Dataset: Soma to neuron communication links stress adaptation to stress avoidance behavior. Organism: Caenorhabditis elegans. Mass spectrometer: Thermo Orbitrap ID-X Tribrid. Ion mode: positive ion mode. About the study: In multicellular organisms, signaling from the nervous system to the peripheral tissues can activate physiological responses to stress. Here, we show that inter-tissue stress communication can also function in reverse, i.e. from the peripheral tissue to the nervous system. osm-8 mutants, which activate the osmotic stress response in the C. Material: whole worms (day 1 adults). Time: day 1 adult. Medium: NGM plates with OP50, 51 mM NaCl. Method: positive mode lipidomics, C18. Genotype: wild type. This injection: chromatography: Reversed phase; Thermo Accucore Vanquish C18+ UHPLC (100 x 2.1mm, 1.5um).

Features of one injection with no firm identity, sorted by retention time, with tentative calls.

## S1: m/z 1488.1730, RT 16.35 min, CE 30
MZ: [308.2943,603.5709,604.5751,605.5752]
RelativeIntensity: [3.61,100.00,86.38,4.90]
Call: Ion formula probably C84H165N2O14P2+. Another ion of the same compound would help confirm this. Much of the strong signal is not assigned to this ion.

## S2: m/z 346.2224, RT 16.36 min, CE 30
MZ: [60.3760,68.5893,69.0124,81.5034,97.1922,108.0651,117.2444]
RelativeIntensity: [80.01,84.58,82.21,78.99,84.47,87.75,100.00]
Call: Ion formula probably C17H32NO6+. This scan alone may not settle the call. Much of the strong signal is not assigned to this ion. The spectrum may be mixed.

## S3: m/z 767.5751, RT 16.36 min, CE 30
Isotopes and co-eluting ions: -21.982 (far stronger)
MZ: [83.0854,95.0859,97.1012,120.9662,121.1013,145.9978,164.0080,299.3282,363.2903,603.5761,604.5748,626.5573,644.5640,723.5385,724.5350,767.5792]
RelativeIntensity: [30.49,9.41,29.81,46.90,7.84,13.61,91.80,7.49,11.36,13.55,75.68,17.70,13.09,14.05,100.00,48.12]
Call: Ion formula probably C42H82NNaO7P+.

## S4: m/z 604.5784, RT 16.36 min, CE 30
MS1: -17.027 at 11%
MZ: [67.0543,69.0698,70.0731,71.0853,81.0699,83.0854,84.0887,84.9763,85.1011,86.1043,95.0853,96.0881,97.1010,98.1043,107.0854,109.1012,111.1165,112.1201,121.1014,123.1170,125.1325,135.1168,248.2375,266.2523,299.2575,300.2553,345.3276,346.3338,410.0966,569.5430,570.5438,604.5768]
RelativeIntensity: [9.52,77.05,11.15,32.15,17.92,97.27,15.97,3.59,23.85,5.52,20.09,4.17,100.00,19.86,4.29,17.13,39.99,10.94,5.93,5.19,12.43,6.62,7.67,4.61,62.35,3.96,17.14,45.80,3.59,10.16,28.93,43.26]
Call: Low-mass fragments fit 135.1168 C10H15+, 125.1325 C9H17+, 123.1170 C9H15+, 121.1014 C9H13+, 111.1165 C8H15+, 109.1012 C8H13+, 97.1010 C7H13+, 95.0853 C7H11+, 85.1011 C6H13+, 83.0854 C6H11+, 81.0699 C6H9+, 71.0853 C5H11+, 69.0698 C5H9+, 67.0543 C5H7+.

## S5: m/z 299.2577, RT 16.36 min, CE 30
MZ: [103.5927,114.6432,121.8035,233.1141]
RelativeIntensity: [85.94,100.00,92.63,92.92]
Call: Ion formula probably C18H35O3+. This scan alone may not settle the call. Much of the strong signal is not assigned to this ion. The spectrum may be mixed.

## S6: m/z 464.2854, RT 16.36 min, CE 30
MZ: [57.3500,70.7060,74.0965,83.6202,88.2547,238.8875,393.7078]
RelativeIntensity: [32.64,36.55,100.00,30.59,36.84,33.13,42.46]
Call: Ion formula probably C22H42NO9+. Another ion of the same compound would help confirm this. Much of the strong signal is not assigned to this ion. The spectrum may be mixed.

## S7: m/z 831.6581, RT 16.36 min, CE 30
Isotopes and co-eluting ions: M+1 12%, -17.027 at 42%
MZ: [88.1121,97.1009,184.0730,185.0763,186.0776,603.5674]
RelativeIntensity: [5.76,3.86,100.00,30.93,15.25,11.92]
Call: Ion formula probably C46H92N2O8P+. Estimated probability 0.57.
Fragment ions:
- m/z 603.5674 C35H75N2O5+
- m/z 184.0730 C5H15NO4P+
- m/z 88.1121 C5H14N+

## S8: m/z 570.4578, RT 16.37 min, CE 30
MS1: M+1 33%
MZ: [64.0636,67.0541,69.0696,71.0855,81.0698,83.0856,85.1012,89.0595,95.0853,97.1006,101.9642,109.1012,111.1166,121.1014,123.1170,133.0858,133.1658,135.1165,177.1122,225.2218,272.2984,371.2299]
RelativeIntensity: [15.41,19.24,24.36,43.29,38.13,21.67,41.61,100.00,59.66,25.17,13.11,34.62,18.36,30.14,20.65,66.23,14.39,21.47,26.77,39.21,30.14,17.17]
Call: Likely formula C29H60O9 ([M+NH4]+, ion C29H64NO9+). This scan alone may not settle the call. Estimated probability 0.88.
Chance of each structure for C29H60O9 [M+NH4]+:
- CCCCCCCCCCCCCOCCOCCOCCOCCOCCOCCOCCOCCO (0.19)
- CCCCCCCCCCCC(C)OCCOCCOCCOCCOCCOCCOCCOCCO (0.08)
- CCCCCCCCCCOCCOCCOCCOCCOCCOCCOCCOCCOC(C)C (0.04)
- CC(C)CCCCCCCCCCOCCOCCOCCOCCOCCOCCOCCOCCO (0.03)
- none of these (0.66)
Fragment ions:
- m/z 225.2218 C15H29O+
- m/z 177.1122 C8H17O4+
- m/z 135.1165 C10H15+
- m/z 133.0858 C6H13O3+
- m/z 123.1170 C9H15+
- m/z 121.1014 C9H13+
- m/z 111.1166 C8H15+
- m/z 109.1012 C8H13+
- m/z 97.1006 C7H13+
- m/z 95.0853 C7H11+
- m/z 89.0595 C4H9O2+
- m/z 85.1012 C6H13+
- m/z 83.0856 C6H11+
- m/z 81.0698 C6H9+
- m/z 71.0855 C5H11+
- m/z 69.0696 C5H9+
- m/z 67.0541 C5H7+

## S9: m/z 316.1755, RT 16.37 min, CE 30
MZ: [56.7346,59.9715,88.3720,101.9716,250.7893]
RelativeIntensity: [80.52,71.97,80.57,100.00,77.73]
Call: Ion formula probably C15H26NO6+. This scan alone may not settle the call. Much of the strong signal is not assigned to this ion. The spectrum may be mixed.

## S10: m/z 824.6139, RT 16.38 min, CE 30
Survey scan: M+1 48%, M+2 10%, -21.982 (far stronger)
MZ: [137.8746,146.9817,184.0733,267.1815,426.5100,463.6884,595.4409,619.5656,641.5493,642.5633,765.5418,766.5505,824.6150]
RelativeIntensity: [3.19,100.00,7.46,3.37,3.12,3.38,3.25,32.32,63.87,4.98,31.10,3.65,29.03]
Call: Probably PC 37:1, C45H88NO8P, as [M+Na]+. Estimated probability 0.76.
Fragment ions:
- m/z 824.6150 C45H88NNaO8P+ precursor
- m/z 641.5493 C42H73O4+ (C3H15NNaO4P lost)
- m/z 619.5656 C40H75O4+
- m/z 146.9817 C2H5NaO4P+

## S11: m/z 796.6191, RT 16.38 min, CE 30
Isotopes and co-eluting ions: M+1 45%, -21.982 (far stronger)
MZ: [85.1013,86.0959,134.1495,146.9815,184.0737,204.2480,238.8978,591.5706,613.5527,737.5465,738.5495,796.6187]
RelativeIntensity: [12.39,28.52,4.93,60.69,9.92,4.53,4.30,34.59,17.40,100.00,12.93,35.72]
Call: Ion formula probably C44H88NNaO7P+. Estimated probability 0.76.
Fragment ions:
- m/z 796.6187 C44H88NNaO7P+ precursor
- m/z 591.5706 C39H75O3+
- m/z 146.9815 C2H5NaO4P+
- m/z 86.0959 C5H12N+
- m/z 85.1013 C6H13+

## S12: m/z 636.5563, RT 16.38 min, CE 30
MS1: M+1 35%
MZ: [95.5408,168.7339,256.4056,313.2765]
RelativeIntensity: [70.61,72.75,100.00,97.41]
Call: Ion formula C39H74NO5+; adduct and structure open. This scan alone may not settle the call. Much of the strong signal is not assigned to this ion.

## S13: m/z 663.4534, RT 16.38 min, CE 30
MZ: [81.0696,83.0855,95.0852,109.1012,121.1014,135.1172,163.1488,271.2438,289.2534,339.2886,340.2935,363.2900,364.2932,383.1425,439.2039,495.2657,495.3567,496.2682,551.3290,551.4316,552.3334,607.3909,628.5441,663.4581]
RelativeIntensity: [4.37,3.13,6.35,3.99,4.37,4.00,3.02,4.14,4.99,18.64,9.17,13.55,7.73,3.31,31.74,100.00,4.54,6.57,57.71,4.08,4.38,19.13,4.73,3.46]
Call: Likely Tris(2,4-di-tert-butylphenyl)phosphate, CC(C)(C)c1ccc(OP(=O)(Oc2ccc(C(C)(C)C)cc2C(C)(C)C)Oc2ccc(C(C)(C)C)cc2C(C)(C)C)c(C(C)(C)C)c1 (C42H63O4P, [M+H]+). Class: Organic phosphoric acids and derivatives. Estimated probability 0.75. The spectrum may be mixed.
Chance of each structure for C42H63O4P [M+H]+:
- Tris(2,4-di-tert-butylphenyl)phosphate, CC(C)(C)c1ccc(OP(=O)(Oc2ccc(C(C)(C)C)cc2C(C)(C)C)Oc2ccc(C(C)(C)C)cc2C(C)(C)C)c(C(C)(C)C)c1 (0.75)
- tris(3,5-ditert-butylphenyl) phosphate, CC(C)(C)c1cc(OP(=O)(Oc2cc(C(C)(C)C)cc(C(C)(C)C)c2)Oc2cc(C(C)(C)C)cc(C(C)(C)C)c2)cc(C(C)(C)C)c1 (0.04)
- none of these (0.21)
Fragment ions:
- m/z 663.4581 C42H64O4P+ precursor
- m/z 607.3909 C38H56O4P+ (C4H8 lost)
- m/z 551.3290 C34H48O4P+ (C8H16 lost)
- m/z 495.2657 C30H40O4P+ (C12H24 lost)
- m/z 121.1014 C9H13+
- m/z 95.0852 C7H11+
- m/z 81.0696 C6H9+

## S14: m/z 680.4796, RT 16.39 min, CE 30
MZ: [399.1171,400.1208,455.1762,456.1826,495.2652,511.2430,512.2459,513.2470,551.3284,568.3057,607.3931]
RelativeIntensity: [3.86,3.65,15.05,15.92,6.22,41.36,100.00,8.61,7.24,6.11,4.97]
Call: Ion formula probably C42H67NO4P+. This scan alone may not settle the call. Much of the strong signal is not assigned to this ion. The spectrum may be mixed.

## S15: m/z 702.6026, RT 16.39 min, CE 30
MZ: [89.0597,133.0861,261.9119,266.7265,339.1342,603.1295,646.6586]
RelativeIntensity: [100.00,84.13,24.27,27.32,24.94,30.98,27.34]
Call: Ion formula probably C44H80NO5+. Estimated probability 0.80. The spectrum may be mixed.
Chance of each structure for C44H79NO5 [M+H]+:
- Aramchol, CCCCCCCCCCCCCCCCCCCC(=O)NC1CCC2(C)C(C1)CC(O)C1C2CC(O)C2(C)C(C(C)CCC(=O)O)CCC12 (0.25)
- none of these (0.75)

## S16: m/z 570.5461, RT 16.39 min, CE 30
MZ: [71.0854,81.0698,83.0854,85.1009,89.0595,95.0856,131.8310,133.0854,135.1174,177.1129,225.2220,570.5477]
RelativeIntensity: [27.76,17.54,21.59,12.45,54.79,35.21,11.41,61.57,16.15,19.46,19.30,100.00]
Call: Ion formula probably C35H72NO4+. The call may need more than this one scan. Estimated probability 0.78. The spectrum may be mixed.
Fragment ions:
- m/z 570.5477 C35H72NO4+ precursor
- m/z 135.1174 C10H15+
- m/z 95.0856 C7H11+
- m/z 85.1009 C6H13+
- m/z 83.0854 C6H11+
- m/z 81.0698 C6H9+
- m/z 71.0854 C5H11+
